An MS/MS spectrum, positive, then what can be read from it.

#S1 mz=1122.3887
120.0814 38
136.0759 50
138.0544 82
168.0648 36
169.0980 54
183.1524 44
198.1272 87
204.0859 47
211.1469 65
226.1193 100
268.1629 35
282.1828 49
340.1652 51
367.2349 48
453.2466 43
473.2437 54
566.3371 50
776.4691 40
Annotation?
By mass alone: 120.0814 C8H10N+. Often a marker: 120.0814 (phenylalanine immonium); isomers are possible. Retention 310 s.

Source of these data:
Organism or sample type: Homo sapiens
Instrument: maXis
Method: RPLC positive mode, maXis impact HD
Material: breast milk
Dataset: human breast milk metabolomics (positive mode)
